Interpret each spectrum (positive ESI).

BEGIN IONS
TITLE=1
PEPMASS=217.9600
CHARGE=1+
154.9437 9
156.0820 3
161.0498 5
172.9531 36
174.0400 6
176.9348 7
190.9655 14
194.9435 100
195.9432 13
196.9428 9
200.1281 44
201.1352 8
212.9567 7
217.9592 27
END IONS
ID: Reads as inorganic or metal-containing ion. (p = 0.80). RT 1.0 min.

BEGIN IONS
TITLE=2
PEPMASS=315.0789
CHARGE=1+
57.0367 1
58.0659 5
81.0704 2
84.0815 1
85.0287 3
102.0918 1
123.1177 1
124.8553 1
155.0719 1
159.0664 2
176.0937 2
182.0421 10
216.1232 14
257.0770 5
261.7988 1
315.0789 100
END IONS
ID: Ion formula C10H16N2NaO8+; adduct and structure open. Class: Carboxylic acids and derivatives. This scan alone may not settle the call. (p = 0.94). RT 1.0 min.
Annotated peaks: 58.0659 = C3H8N+; 81.0704 = C6H9+; 84.0815 = C5H10N+; 85.0287 = C4H5O2+; 102.0918 = C5H12NO+; 182.0421 = C6H9NNaO4+; 257.0770 = C10H13N2O6+ (H3NaO2 lost); 315.0789 = precursor

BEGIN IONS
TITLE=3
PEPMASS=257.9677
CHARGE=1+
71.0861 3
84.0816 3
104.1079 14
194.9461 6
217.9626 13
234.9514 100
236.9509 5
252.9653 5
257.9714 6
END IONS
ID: Reads as inorganic or metal-containing ion. (p = 0.80). RT 1.1 min.

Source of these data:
Sample origin: Homo sapiens
Acquired on: Q Exactive
Preparation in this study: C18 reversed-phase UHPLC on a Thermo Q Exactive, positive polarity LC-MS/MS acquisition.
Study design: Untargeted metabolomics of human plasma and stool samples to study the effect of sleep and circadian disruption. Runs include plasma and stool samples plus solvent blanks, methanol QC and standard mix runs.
Method: C18 RP-UHPLC, positive mode, Q Exactive
Material: blood plasma
Title: ONR HumanStudy
Accession: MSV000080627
